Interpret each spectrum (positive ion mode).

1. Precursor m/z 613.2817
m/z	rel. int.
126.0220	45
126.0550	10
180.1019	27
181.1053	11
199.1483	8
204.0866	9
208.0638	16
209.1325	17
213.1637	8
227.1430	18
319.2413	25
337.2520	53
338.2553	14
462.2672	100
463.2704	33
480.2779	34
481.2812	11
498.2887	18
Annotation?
Tentatively 3-Sulfocholyltaurine, CC(CCC(=O)NCCS(=O)(=O)O)C1CCC2C3C(O)CC4CC(OS(=O)(=O)O)CCC4(C)C3CC(O)C12C or a related isomer (C26H45NO10S2, [M+NH4]+). Class: Steroids and steroid derivatives. Elutes at 3.7 min.
Annotated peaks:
- 498.2887 = C23H48NO6S2+
- 227.1430 = C16H19O+
- 213.1637 = C16H21+
- 208.0638 = C7H14NO4S+
- 199.1483 = C15H19+
- 180.1019 = C10H14NO2+
- 126.0550 = C6H8NO2+
- 126.0220 = C2H8NO3S+
Possible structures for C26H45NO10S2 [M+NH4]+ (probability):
- 3-Sulfocholyltaurine, CC(CCC(=O)NCCS(=O)(=O)O)C1CCC2C3C(O)CC4CC(OS(=O)(=O)O)CCC4(C)C3CC(O)C12C 0.28
- CC(CCC(=O)NCCS(=O)(=O)O)C1CCC2C3C(OS(=O)(=O)O)CC4CC(O)CCC4(C)C3CC(O)C12C 0.14
- CC(CCC(=O)NCCS(=O)(=O)O)C1CCC2C3C(O)CC4CC(O)CCC4(C)C3CC(OS(=O)(=O)O)C12C (in silico) 0.03
- none of these 0.55

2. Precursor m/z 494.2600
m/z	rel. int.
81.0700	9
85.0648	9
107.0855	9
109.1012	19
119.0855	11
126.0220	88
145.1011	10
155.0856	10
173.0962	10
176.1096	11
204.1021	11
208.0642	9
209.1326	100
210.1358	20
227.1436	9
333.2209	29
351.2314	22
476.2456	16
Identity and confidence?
Best ion formula, uncertain: C26H40NO6S+. Elutes at 3.7 min.
Annotated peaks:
- 476.2456 = C26H38NO5S+
- 351.2314 = C24H31O2+
- 333.2209 = C24H29O+
- 227.1436 = C16H19O+
- 209.1326 = C16H17+
- 208.0642 = C7H14NO4S+
- 204.1021 = C12H14NO2+
- 176.1096 = C8H18NOS+
- 173.0962 = C12H13O+
- 155.0856 = C12H11+
- 145.1011 = C11H13+
- 126.0220 = C2H8NO3S+
- 119.0855 = C9H11+
- 109.1012 = C8H13+
- 107.0855 = C8H11+
- 85.0648 = C5H9O+
- 81.0700 = C6H9+

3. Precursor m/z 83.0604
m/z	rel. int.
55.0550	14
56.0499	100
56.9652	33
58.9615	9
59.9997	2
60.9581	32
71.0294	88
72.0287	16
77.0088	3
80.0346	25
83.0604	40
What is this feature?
Composition C4H7N2+; not identified further. This scan alone may not settle the call. Some main peaks are unassigned, so the spectrum may be mixed. Elutes at 3.8 min.

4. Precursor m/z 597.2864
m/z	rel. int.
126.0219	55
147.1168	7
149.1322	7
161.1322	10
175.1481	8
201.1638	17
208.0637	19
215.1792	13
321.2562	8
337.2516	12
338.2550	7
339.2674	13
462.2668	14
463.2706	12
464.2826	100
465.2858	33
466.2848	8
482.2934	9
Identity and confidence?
[M+NH4]+ of C26H45NO9S2; probably Taurochenodeoxycholic acid 3-sulfate, CC(CCC(=O)NCCS(=O)(=O)O)C1CCC2C3C(O)CC4CC(OS(=O)(=O)O)CCC4(C)C3CCC12C or a near isomer. Elutes at 4.0 min.
Annotated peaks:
- 482.2934 = C23H48NO5S2+
- 464.2826 = C22H42NO9+
- 463.2706 = C23H43O7S+
- 462.2668 = C22H40NO9+
- 339.2674 = C24H35O+
- 338.2550 = C16H36NO6+
- 215.1792 = C16H23+
- 208.0637 = C7H14NO4S+
- 201.1638 = C15H21+
- 175.1481 = C13H19+
- 161.1322 = C12H17+
- 149.1322 = C11H17+
- 147.1168 = C11H15+
- 126.0219 = C2H8NO3S+
Possible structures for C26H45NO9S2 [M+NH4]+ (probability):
- Taurochenodeoxycholic acid 3-sulfate, CC(CCC(=O)NCCS(=O)(=O)O)C1CCC2C3C(O)CC4CC(OS(=O)(=O)O)CCC4(C)C3CCC12C 0.38
- Taurochenodeoxycholic acid 7-sulfate, CC(CCC(=O)NCCS(=O)(=O)O)C1CCC2C3C(OS(=O)(=O)O)CC4CC(O)CCC4(C)C3CCC12C 0.12
- taurodeoxycholic acid 3-sulfate, CC(CCC(=O)NCCS(=O)(=O)O)C1CCC2C3CCC4CC(OS(=O)(=O)O)CCC4(C)C3CC(O)C12C 0.09
- none of these 0.41

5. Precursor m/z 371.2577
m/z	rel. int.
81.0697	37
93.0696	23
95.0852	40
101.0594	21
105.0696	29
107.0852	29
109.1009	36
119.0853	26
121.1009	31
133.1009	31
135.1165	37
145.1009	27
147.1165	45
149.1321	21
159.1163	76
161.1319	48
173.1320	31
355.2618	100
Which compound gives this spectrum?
Composition C24H35O3+; not identified further. Elutes at 4.0 min.
Annotated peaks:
- 173.1320 = C13H17+
- 161.1319 = C12H17+
- 159.1163 = C12H15+
- 149.1321 = C11H17+
- 147.1165 = C11H15+
- 145.1009 = C11H13+
- 135.1165 = C10H15+
- 133.1009 = C10H13+
- 121.1009 = C9H13+
- 119.0853 = C9H11+
- 109.1009 = C8H13+
- 107.0852 = C8H11+
- 105.0696 = C8H9+
- 101.0594 = C5H9O2+
- 95.0852 = C7H11+
- 93.0696 = C7H9+
- 81.0697 = C6H9+
Possible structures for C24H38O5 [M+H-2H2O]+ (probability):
- CC(CCC(=O)O)C1CCC2C3C(O)C(=O)C4CC(O)CCC4(C)C3CCC12C 0.10
- none of these 0.90

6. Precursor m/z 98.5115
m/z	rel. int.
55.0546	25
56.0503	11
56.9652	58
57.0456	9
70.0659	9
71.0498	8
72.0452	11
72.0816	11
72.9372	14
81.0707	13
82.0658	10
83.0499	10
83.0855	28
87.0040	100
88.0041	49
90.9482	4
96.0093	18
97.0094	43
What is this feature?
No confident formula. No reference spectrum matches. Elutes at 4.1 min.

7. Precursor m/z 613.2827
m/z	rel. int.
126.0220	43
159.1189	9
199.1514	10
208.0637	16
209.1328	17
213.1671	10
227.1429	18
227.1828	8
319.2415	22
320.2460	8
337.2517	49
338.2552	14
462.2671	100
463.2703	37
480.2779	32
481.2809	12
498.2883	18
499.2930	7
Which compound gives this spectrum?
Tentatively 3-Sulfocholyltaurine, CC(CCC(=O)NCCS(=O)(=O)O)C1CCC2C3C(O)CC4CC(OS(=O)(=O)O)CCC4(C)C3CC(O)C12C or a related isomer (C26H45NO10S2, [M+NH4]+). Elutes at 4.2 min.
Annotated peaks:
- 498.2883 = C23H48NO6S2+
- 227.1828 = C14H27S+
- 227.1429 = C16H19O+
- 213.1671 = C13H25S+
- 208.0637 = C7H14NO4S+
- 199.1514 = C12H23S+
- 126.0220 = C2H8NO3S+
Possible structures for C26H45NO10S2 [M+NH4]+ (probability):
- 3-Sulfocholyltaurine, CC(CCC(=O)NCCS(=O)(=O)O)C1CCC2C3C(O)CC4CC(OS(=O)(=O)O)CCC4(C)C3CC(O)C12C 0.28
- CC(CCC(=O)NCCS(=O)(=O)O)C1CCC2C3C(OS(=O)(=O)O)CC4CC(O)CCC4(C)C3CC(O)C12C 0.14
- CC(CCC(=O)NCCS(=O)(=O)O)C1CCC2C3C(O)CC4CC(O)CCC4(C)C3CC(OS(=O)(=O)O)C12C (in silico) 0.03
- none of these 0.55

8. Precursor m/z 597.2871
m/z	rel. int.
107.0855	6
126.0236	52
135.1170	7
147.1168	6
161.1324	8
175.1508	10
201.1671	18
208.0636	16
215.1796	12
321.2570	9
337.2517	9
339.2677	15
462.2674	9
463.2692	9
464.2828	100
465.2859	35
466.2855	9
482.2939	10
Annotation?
[M+NH4]+ of C26H45NO9S2; probably Taurochenodeoxycholic acid 3-sulfate, CC(CCC(=O)NCCS(=O)(=O)O)C1CCC2C3C(O)CC4CC(OS(=O)(=O)O)CCC4(C)C3CCC12C or a near isomer. Class: Steroids and steroid derivatives. Elutes at 4.2 min.
Annotated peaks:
- 482.2939 = C23H48NO5S2+
- 339.2677 = C24H35O+
- 215.1796 = C16H23+
- 208.0636 = C7H14NO4S+
- 201.1671 = C12H25S+
- 175.1508 = C10H23S+
- 161.1324 = C12H17+
- 147.1168 = C11H15+
- 135.1170 = C10H15+
- 126.0236 = C5H6N2S+•
- 107.0855 = C8H11+
Possible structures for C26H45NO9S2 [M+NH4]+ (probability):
- Taurochenodeoxycholic acid 3-sulfate, CC(CCC(=O)NCCS(=O)(=O)O)C1CCC2C3C(O)CC4CC(OS(=O)(=O)O)CCC4(C)C3CCC12C 0.38
- Taurochenodeoxycholic acid 7-sulfate, CC(CCC(=O)NCCS(=O)(=O)O)C1CCC2C3C(OS(=O)(=O)O)CC4CC(O)CCC4(C)C3CCC12C 0.12
- taurodeoxycholic acid 3-sulfate, CC(CCC(=O)NCCS(=O)(=O)O)C1CCC2C3CCC4CC(OS(=O)(=O)O)CCC4(C)C3CC(O)C12C 0.09
- none of these 0.41

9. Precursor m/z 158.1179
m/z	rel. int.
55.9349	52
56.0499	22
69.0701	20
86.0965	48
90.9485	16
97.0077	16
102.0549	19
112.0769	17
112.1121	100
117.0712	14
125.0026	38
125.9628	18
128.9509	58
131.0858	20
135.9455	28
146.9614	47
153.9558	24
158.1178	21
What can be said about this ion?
C8H16NO2+; most likely C8H15NO2 as [M+H]+. No structure assigned. Some main peaks are unassigned, so the spectrum may be mixed. Elutes at 4.2 min.

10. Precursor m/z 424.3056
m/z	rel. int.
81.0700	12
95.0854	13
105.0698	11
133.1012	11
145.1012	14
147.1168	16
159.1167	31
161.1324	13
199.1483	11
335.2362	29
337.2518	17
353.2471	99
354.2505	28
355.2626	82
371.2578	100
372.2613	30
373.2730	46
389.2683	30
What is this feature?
Tentatively 3-alpha-7-beta-12-keto, CC(CCC(=O)O)C1CCC2C3C(O)CC4CC(O)CCC4(C)C3CC(=O)C12C or a related isomer (C24H38O5, [M+NH4]+). Class: Steroids and steroid derivatives. Elutes at 4.2 min.
Annotated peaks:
- 389.2683 = C24H37O4+
- 371.2578 = C24H35O3+
- 353.2471 = C24H33O2+
- 335.2362 = C24H31O+
- 199.1483 = C15H19+
- 161.1324 = C12H17+
- 159.1167 = C12H15+
- 147.1168 = C11H15+
- 145.1012 = C11H13+
- 133.1012 = C10H13+
- 105.0698 = C8H9+
- 95.0854 = C7H11+
- 81.0700 = C6H9+
Possible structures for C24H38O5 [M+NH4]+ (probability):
- 3-alpha-7-beta-12-keto, CC(CCC(=O)O)C1CCC2C3C(O)CC4CC(O)CCC4(C)C3CC(=O)C12C 0.42
- 6alpha,7alpha-Dihydroxy-3-oxo-5beta-cholan-24-oic Acid, CC(CCC(=O)O)C1CCC2C3C(O)C(O)C4CC(=O)CCC4(C)C3CCC12C 0.11
- 6beta,12alpha-Dihydroxy-3-oxo-5beta-cholan-24-oic Acid, CC(CCC(=O)O)C1CCC2C3CC(O)C4CC(=O)CCC4(C)C3CC(O)C12C 0.05
- CC(CCC(=O)O)C1CCC2C3CCC4CC(O)CC(=O)C4(C)C3CC(O)C12C 0.04
- CC(CCC(=O)O)C1CCC2C3OC(=O)CC4CC(O)CCC4(C)C3CCC12C 0.03
- none of these 0.35

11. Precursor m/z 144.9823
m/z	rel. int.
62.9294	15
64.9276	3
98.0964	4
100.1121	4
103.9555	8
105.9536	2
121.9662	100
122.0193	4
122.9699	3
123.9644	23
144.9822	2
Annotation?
Reads as inorganic or metal-containing ion. Elutes at 4.2 min.

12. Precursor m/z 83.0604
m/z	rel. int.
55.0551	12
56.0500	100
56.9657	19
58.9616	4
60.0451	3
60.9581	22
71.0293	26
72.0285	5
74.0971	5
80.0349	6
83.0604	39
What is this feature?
[M+H]+ of C4H6N2; best candidate, uncertain: Fomepizole, Cc1cn[nH]c1. Class: Azoles. Elutes at 4.3 min.
Annotated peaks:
- 83.0604 = C4H7N2+ (precursor)
- 56.0500 = C3H6N+
Possible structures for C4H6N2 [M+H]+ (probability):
- Fomepizole, Cc1cn[nH]c1 0.67
- 4-methylimidazole, Cc1cnc[nH]1 0.07
- none of these 0.26

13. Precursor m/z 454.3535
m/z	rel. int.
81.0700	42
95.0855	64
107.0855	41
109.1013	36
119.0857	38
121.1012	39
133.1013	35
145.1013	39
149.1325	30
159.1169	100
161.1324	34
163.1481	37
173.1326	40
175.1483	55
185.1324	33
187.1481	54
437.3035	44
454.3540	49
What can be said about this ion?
Best ion formula, uncertain: C26H48NO5+. Elutes at 4.4 min.
Annotated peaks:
- 454.3540 = C26H48NO5+ (precursor)
- 187.1481 = C14H19+
- 185.1324 = C14H17+
- 175.1483 = C13H19+
- 173.1326 = C13H17+
- 163.1481 = C12H19+
- 161.1324 = C12H17+
- 159.1169 = C12H15+
- 149.1325 = C11H17+
- 145.1013 = C11H13+
- 133.1013 = C10H13+
- 121.1012 = C9H13+
- 119.0857 = C9H11+
- 109.1013 = C8H13+
- 107.0855 = C8H11+
- 95.0855 = C7H11+
- 81.0700 = C6H9+
Possible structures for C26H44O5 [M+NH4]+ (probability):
- CCC1C(O)C2C3CCC(C(C)CCC(=O)O)C3(C)CC(O)C2C2(C)CCC(O)CC12 0.09
- CCOC(=O)CCC(C)C1CCC2C3C(O)C(O)C4CC(O)CCC4(C)C3CCC12C 0.07
- none of these 0.84

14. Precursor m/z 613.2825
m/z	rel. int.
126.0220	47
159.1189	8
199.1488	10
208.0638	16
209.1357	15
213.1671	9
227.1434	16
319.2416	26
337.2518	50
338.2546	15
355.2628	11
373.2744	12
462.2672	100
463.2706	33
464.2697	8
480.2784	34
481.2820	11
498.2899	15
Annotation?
Tentatively 3-Sulfocholyltaurine, CC(CCC(=O)NCCS(=O)(=O)O)C1CCC2C3C(O)CC4CC(OS(=O)(=O)O)CCC4(C)C3CC(O)C12C or a related isomer (C26H45NO10S2, [M+NH4]+). Class: Steroids and steroid derivatives. Elutes at 4.4 min.
Annotated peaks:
- 498.2899 = C23H48NO6S2+
- 355.2628 = C24H35O2+
- 227.1434 = C16H19O+
- 213.1671 = C13H25S+
- 209.1357 = C13H21S+
- 208.0638 = C7H14NO4S+
- 199.1488 = C15H19+
- 126.0220 = C2H8NO3S+
Possible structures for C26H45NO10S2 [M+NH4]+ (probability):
- 3-Sulfocholyltaurine, CC(CCC(=O)NCCS(=O)(=O)O)C1CCC2C3C(O)CC4CC(OS(=O)(=O)O)CCC4(C)C3CC(O)C12C 0.28
- CC(CCC(=O)NCCS(=O)(=O)O)C1CCC2C3C(OS(=O)(=O)O)CC4CC(O)CCC4(C)C3CC(O)C12C 0.14
- CC(CCC(=O)NCCS(=O)(=O)O)C1CCC2C3C(O)CC4CC(O)CCC4(C)C3CC(OS(=O)(=O)O)C12C (in silico) 0.03
- none of these 0.55

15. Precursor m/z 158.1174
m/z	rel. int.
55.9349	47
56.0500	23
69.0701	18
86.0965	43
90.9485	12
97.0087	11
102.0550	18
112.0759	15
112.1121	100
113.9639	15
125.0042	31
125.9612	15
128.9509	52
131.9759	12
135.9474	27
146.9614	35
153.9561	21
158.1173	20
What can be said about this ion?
C8H16NO2+; most likely C8H15NO2 as [M+H]+. No structure assigned. Some main peaks are unassigned, so the spectrum may be mixed. Elutes at 4.4 min.

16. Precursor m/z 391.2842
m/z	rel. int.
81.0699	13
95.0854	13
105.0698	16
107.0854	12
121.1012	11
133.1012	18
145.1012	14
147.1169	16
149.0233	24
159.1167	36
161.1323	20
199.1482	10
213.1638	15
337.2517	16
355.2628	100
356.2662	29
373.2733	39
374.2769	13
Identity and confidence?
[M+H-H2O]+ of C24H40O5; probably cholic acid, CC(CCC(=O)O)C1CCC2C3C(O)CC4CC(O)CCC4(C)C3CC(O)C12C or a near isomer. Elutes at 4.5 min.
Annotated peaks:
- 373.2733 = C24H37O3+
- 355.2628 = C24H35O2+
- 337.2517 = C24H33O+
- 213.1638 = C16H21+
- 199.1482 = C15H19+
- 161.1323 = C12H17+
- 159.1167 = C12H15+
- 149.0233 = C8H5O3+
- 147.1169 = C11H15+
- 145.1012 = C11H13+
- 133.1012 = C10H13+
- 121.1012 = C9H13+
- 107.0854 = C8H11+
- 105.0698 = C8H9+
- 95.0854 = C7H11+
- 81.0699 = C6H9+
Possible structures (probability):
- cholic acid, CC(CCC(=O)O)C1CCC2C3C(O)CC4CC(O)CCC4(C)C3CC(O)C12C as [M+H-H2O]+ 0.35
- CC(CCC(=O)O)C1CCC2C3CCC4CC(O)CCC4(C)C34OC4CC12C as [M+H]+ 0.04
- 3beta-Hydroxy-11-oxo-5beta-cholan-24-oic Acid, CC(CCC(=O)O)C1CCC2C3CCC4CC(O)CCC4(C)C3C(=O)CC12C as [M+H]+ 0.04
- CC(CCC(=O)O)C1CCC2C3C(O)CC4CC(O)CCC4(C)C3C(O)CC12C as [M+H-H2O]+ 0.04
- 3alpha,12alpha,15alpha-Trihydroxy-5beta-cholan-24-oic Acid, CC(CCC(=O)O)C1CC(O)C2C3CCC4CC(O)CCC4(C)C3CC(O)C12C as [M+H-H2O]+ 0.04
- none of these 0.49

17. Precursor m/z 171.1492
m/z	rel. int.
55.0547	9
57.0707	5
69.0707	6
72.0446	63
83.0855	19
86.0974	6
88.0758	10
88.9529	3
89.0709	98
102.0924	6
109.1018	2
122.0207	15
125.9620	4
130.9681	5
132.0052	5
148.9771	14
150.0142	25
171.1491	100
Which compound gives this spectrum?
[M+H]+ of C9H18N2O; best candidate, uncertain: 3-Cyclohexyl-1,1-dimethylurea, CN(C)C(=O)NC1CCCCC1. Class: Organic carbonic acids and derivatives. Elutes at 4.5 min.
Annotated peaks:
- 171.1491 = C9H19N2O+ (precursor)
- 102.0924 = C5H12NO+
- 89.0709 = C3H9N2O+
- 88.0758 = C4H10NO+
- 86.0974 = C5H12N+
- 83.0855 = C6H11+
- 72.0446 = C3H6NO+
- 69.0707 = C5H9+
- 57.0707 = C4H9+
- 55.0547 = C4H7+
Possible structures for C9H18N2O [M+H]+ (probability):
- 3-Cyclohexyl-1,1-dimethylurea, CN(C)C(=O)NC1CCCCC1 0.62
- none of these 0.38

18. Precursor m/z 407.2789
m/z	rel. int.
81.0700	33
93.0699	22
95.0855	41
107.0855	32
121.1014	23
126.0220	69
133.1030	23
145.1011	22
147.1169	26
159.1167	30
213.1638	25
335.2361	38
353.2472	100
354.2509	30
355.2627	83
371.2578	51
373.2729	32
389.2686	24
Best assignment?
C24H39O5+; most likely C24H38O5 as [M+H]+. No structure assigned. Class: Steroids and steroid derivatives. Elutes at 4.5 min.
Annotated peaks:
- 389.2686 = C24H37O4+
- 371.2578 = C24H35O3+
- 353.2472 = C24H33O2+
- 335.2361 = C24H31O+
- 213.1638 = C16H21+
- 159.1167 = C12H15+
- 147.1169 = C11H15+
- 145.1011 = C11H13+
- 121.1014 = C9H13+
- 107.0855 = C8H11+
- 95.0855 = C7H11+
- 93.0699 = C7H9+
- 81.0700 = C6H9+
Possible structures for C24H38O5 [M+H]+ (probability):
- 3-Dehydrocholic acid, CC(CCC(=O)O)C1CCC2C3C(O)CC4CC(=O)CCC4(C)C3CC(O)C12C 0.18
- 6alpha,7alpha-Dihydroxy-3-oxo-5beta-cholan-24-oic Acid, CC(CCC(=O)O)C1CCC2C3C(O)C(O)C4CC(=O)CCC4(C)C3CCC12C 0.08
- CC(CCC(=O)O)C1CCC2C3C(O)CC4CC(O)CCC4(C)C3C(=O)CC12C 0.04
- CC(CCC(=O)O)C1CC(=O)C2C3CCC4CC(O)CCC4(C)C3CC(O)C12C 0.03
- none of these 0.67

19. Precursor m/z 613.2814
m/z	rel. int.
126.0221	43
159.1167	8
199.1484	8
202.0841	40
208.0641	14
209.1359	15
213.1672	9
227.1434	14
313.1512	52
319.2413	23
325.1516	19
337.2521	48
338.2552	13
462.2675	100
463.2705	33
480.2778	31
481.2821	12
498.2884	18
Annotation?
Tentatively 3-Sulfocholyltaurine, CC(CCC(=O)NCCS(=O)(=O)O)C1CCC2C3C(O)CC4CC(OS(=O)(=O)O)CCC4(C)C3CC(O)C12C or a related isomer (C26H45NO10S2, [M+NH4]+). Class: Steroids and steroid derivatives. Elutes at 4.6 min.
Annotated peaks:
- 498.2884 = C23H48NO6S2+
- 227.1434 = C16H19O+
- 213.1672 = C13H25S+
- 209.1359 = C13H21S+
- 208.0641 = C7H14NO4S+
- 199.1484 = C15H19+
- 159.1167 = C12H15+
- 126.0221 = C2H8NO3S+
Possible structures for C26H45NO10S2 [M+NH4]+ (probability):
- 3-Sulfocholyltaurine, CC(CCC(=O)NCCS(=O)(=O)O)C1CCC2C3C(O)CC4CC(OS(=O)(=O)O)CCC4(C)C3CC(O)C12C 0.16
- CC(CCC(=O)NCCS(=O)(=O)O)C1CCC2C3C(OS(=O)(=O)O)CC4CC(O)CCC4(C)C3CC(O)C12C 0.04
- none of these 0.80

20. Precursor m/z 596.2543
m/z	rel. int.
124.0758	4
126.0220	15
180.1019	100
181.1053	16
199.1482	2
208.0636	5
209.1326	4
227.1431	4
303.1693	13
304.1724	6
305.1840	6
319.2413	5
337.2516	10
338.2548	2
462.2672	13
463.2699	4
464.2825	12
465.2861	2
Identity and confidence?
Best ion formula, uncertain: C26H46NO10S2+. Elutes at 4.6 min.
Annotated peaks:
- 464.2825 = C22H42NO9+
- 337.2516 = C24H33O+
- 319.2413 = C24H31+
- 209.1326 = C16H17+
- 208.0636 = C7H14NO4S+
- 180.1019 = C10H14NO2+
- 126.0220 = C2H8NO3S+

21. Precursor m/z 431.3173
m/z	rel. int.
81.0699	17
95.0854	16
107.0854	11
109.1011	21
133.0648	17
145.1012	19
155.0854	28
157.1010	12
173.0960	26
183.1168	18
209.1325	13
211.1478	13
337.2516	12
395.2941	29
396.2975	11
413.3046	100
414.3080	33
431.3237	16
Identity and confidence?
Composition C27H43O4+; not identified further. This scan alone may not settle the call. Elutes at 4.6 min.
Annotated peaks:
- 413.3046 = C27H41O3+
- 395.2941 = C27H39O2+
- 337.2516 = C24H33O+
- 211.1478 = C16H19+
- 209.1325 = C16H17+
- 183.1168 = C14H15+
- 173.0960 = C12H13O+
- 157.1010 = C12H13+
- 155.0854 = C12H11+
- 145.1012 = C11H13+
- 133.0648 = C9H9O+
- 109.1011 = C8H13+
- 107.0854 = C8H11+
- 95.0854 = C7H11+
- 81.0699 = C6H9+

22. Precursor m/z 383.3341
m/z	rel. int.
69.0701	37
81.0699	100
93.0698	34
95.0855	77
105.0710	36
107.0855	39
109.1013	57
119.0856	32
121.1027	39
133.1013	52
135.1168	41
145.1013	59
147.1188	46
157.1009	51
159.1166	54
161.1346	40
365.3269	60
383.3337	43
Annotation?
By mass alone: 159.1166 C12H15+, 157.1009 C12H13+, 145.1013 C11H13+, 135.1168 C10H15+, 133.1013 C10H13+, 119.0856 C9H11+, 109.1013 C8H13+, 107.0855 C8H11+, 105.0710 C8H9+, 95.0855 C7H11+, 93.0698 C7H9+, 81.0699 C6H9+, 69.0701 C5H9+. No confident formula. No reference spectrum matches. Elutes at 4.7 min.

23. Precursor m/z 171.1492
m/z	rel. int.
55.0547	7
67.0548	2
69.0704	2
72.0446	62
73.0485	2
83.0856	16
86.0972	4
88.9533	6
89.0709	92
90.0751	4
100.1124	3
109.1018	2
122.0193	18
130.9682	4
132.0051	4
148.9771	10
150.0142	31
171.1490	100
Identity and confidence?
[M+H]+ of C9H18N2O; best candidate, uncertain: 3-Cyclohexyl-1,1-dimethylurea, CN(C)C(=O)NC1CCCCC1. Elutes at 4.7 min.
Annotated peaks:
- 171.1490 = C9H19N2O+ (precursor)
- 89.0709 = C3H9N2O+
- 86.0972 = C5H12N+
- 83.0856 = C6H11+
- 72.0446 = C3H6NO+
- 55.0547 = C4H7+
Possible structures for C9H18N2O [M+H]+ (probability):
- 3-Cyclohexyl-1,1-dimethylurea, CN(C)C(=O)NC1CCCCC1 0.63
- none of these 0.37

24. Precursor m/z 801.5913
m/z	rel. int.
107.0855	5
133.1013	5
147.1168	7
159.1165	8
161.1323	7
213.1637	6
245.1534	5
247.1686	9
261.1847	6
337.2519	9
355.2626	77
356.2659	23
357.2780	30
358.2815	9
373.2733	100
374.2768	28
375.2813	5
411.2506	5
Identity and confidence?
By mass alone: 161.1323 C12H17+, 159.1165 C12H15+, 147.1168 C11H15+, 107.0855 C8H11+. No confident formula. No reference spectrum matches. Elutes at 4.7 min.

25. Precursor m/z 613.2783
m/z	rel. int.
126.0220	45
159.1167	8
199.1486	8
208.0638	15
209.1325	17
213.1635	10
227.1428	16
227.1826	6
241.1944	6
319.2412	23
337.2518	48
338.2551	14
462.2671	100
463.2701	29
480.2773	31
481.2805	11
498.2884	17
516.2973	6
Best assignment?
Tentatively 3-Sulfocholyltaurine, CC(CCC(=O)NCCS(=O)(=O)O)C1CCC2C3C(O)CC4CC(OS(=O)(=O)O)CCC4(C)C3CC(O)C12C or a related isomer (C26H45NO10S2, [M+NH4]+). Class: Steroids and steroid derivatives. Elutes at 4.8 min.
Annotated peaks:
- 516.2973 = C26H46NO7S+
- 498.2884 = C23H48NO6S2+
- 480.2773 = C22H42NO10+
- 241.1944 = C18H25+
- 227.1826 = C14H27S+
- 227.1428 = C16H19O+
- 213.1635 = C16H21+
- 208.0638 = C7H14NO4S+
- 199.1486 = C15H19+
- 159.1167 = C12H15+
- 126.0220 = C2H8NO3S+
Possible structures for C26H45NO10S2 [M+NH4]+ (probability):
- 3-Sulfocholyltaurine, CC(CCC(=O)NCCS(=O)(=O)O)C1CCC2C3C(O)CC4CC(OS(=O)(=O)O)CCC4(C)C3CC(O)C12C 0.28
- CC(CCC(=O)NCCS(=O)(=O)O)C1CCC2C3C(OS(=O)(=O)O)CC4CC(O)CCC4(C)C3CC(O)C12C 0.14
- CC(CCC(=O)NCCS(=O)(=O)O)C1CCC2C3C(O)CC4CC(O)CCC4(C)C3CC(OS(=O)(=O)O)C12C (in silico) 0.03
- none of these 0.55

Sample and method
Organism: Mus musculus
Mass spectrometer: Q-Exactive
Preparation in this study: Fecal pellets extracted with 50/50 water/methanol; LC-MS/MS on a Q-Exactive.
Extract: 50/50 water/methanol
Cage: 10
Setting: In chamber
Medium: high-fat diet
Genotype: LDLR knockout
Material: feces
Treatment: intermittent hypoxia (IHH)
Latitude and longitude as deposited: 32.84 N, 117.26 W
Dose: 4 weeks
Time: collection 6
Title: Mouse Fecal Metabolites
